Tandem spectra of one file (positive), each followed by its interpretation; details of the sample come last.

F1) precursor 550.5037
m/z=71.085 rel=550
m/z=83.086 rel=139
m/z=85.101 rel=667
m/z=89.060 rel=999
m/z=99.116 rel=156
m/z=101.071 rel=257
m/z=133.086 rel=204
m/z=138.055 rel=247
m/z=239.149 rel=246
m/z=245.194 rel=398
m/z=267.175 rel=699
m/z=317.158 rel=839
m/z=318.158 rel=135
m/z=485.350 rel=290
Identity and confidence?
Small ions: 138.055 C7H8NO2+, 101.071 C4H9N2O+, 99.116 C7H15+, 89.060 C4H9O2+, 85.101 C6H13+, 83.086 C6H11+, 71.085 C5H11+. Often a marker: 89.060 (polyethylene glycol unit); isomers are possible. Formula: undetermined. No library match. Retention time: 2346 s.

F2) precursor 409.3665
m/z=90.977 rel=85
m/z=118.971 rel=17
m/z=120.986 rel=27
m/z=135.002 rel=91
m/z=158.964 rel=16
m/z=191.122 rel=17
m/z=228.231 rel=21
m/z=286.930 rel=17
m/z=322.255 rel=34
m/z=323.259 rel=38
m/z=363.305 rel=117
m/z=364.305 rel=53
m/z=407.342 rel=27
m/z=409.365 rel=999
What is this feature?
Formula: undetermined. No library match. Retention time: 2397 s.

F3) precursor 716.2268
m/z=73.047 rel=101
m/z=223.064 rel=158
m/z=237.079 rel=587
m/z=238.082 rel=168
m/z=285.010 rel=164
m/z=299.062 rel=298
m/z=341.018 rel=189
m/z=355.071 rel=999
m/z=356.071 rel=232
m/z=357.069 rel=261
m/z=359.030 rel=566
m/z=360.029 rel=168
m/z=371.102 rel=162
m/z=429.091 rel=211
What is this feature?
Likely siloxane background ion. Retention time: 2360 s.

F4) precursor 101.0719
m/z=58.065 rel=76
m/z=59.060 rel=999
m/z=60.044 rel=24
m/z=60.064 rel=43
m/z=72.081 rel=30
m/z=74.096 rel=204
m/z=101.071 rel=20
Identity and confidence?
Likely formula C4H8N2O ([M+H]+, ion C4H9N2O+). Retention time: 2309 s.
Peak assignments: 58.065 C3H8N+ (HNCO lost); 59.060 C2H7N2+ (C2H2O lost); 101.071 C4H9N2O+ precursor

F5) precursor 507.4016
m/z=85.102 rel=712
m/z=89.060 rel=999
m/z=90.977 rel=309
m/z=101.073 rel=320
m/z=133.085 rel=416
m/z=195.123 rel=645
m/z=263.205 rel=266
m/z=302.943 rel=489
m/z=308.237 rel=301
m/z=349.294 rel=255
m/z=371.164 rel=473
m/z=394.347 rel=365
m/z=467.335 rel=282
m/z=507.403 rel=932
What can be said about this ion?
Small ions: 89.060 C4H9O2+, 85.102 C6H13+. Often a marker: 89.060 (polyethylene glycol unit); isomers are possible. Formula: undetermined. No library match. Retention time: 2369 s.

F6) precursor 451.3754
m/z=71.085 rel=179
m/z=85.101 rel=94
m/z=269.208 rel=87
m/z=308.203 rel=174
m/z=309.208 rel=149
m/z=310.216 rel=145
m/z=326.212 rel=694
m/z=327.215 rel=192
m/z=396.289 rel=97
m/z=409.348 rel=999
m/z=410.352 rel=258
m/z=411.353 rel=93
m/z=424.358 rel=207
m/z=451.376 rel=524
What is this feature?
Small ions: 85.101 C6H13+, 71.085 C5H11+. Formula: undetermined. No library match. Retention time: 2386 s.

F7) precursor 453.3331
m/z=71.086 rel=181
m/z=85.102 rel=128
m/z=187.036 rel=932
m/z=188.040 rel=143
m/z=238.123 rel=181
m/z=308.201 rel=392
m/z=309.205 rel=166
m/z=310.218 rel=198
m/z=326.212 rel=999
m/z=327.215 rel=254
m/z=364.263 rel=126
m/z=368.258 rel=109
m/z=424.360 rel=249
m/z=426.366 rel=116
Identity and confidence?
Small ions: 85.102 C6H13+, 71.086 C5H11+. Formula: undetermined. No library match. Retention time: 2366 s.

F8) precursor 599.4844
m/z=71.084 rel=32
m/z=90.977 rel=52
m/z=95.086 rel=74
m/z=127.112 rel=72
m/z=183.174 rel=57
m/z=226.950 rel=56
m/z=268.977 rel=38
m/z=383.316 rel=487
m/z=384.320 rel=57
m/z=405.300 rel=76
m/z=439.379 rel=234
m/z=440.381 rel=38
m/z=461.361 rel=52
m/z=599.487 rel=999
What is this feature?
Small ions: 127.112 C8H15O+, 95.086 C7H11+. Formula: undetermined. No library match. Retention time: 2401 s.

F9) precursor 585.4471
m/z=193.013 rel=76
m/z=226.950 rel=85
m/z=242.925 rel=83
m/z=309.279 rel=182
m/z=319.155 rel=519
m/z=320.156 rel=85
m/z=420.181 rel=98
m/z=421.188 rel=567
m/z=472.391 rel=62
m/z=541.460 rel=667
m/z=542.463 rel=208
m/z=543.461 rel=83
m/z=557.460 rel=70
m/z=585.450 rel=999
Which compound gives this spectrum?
Precursor loses CO2 to 541.460. Formula: undetermined. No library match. Retention time: 2393 s.

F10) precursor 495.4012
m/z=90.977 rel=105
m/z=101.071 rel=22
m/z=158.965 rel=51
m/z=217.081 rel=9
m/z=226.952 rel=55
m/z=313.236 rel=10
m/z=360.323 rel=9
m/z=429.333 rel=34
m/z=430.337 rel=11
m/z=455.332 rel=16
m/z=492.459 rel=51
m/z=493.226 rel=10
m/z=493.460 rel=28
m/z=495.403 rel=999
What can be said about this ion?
Small ions: 101.071 C4H9N2O+. Formula: undetermined. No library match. Retention time: 2348 s.

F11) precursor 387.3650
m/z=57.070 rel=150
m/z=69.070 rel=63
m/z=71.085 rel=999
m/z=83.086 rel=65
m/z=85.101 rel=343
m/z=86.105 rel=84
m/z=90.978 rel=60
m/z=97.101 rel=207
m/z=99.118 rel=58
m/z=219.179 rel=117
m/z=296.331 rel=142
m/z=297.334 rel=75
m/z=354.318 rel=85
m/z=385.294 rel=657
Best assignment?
Small ions: 97.101 C7H13+, 85.101 C6H13+, 83.086 C6H11+, 71.085 C5H11+, 69.070 C5H9+, 57.070 C4H9+. Formula: undetermined. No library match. Retention time: 2379 s.

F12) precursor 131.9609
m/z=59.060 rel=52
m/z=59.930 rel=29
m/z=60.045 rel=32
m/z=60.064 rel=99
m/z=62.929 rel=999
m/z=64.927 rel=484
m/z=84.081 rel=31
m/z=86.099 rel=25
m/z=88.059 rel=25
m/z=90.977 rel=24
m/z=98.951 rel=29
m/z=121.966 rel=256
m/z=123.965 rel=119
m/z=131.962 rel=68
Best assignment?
Likely inorganic or metal-containing ion. Retention time: 2310 s.

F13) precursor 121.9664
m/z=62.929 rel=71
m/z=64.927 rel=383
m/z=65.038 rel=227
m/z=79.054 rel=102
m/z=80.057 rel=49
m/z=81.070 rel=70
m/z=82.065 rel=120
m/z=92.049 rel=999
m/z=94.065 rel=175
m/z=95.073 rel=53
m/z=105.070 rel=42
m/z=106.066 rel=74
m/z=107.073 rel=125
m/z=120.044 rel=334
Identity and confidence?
Formula: undetermined. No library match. Retention time: 2308 s.

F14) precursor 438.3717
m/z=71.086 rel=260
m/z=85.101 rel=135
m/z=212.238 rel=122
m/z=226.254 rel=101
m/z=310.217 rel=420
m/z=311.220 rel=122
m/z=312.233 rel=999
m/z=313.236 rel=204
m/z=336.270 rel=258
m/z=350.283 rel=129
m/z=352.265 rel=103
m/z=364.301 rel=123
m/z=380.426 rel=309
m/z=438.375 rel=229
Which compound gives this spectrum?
Likely formula C30H47NO ([M+H]+, ion C30H48NO+). Retention time: 2356 s.
Peak assignments: 71.086 C5H11+; 85.101 C6H13+; 212.238 C14H30N+; 226.254 C15H32N+; 310.217 C21H28NO+ (C9H20 lost); 312.233 C21H30NO+ (C9H18 lost); 336.270 C24H34N+ (C6H14O lost); 350.283 C25H36N+ (C5H12O lost); 352.265 C24H34NO+ (C6H14 lost); 364.301 C26H38N+ (C4H10O lost); 438.375 C30H48NO+ precursor

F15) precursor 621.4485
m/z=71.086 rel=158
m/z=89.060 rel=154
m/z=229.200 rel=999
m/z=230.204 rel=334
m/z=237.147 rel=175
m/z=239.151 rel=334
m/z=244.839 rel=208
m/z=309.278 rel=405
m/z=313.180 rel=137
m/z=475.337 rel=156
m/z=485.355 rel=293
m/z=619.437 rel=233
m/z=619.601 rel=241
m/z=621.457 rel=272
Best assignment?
Tentative composition C35H66KO6+. This ion alone may not settle the call. Retention time: 2392 s.

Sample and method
Sample origin: Pseudomonas protegens
Instrument: maXis
Preparation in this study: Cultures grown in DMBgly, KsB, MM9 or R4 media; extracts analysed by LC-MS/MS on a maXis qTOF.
Medium: DMBgly
Strain: Pf5
Study: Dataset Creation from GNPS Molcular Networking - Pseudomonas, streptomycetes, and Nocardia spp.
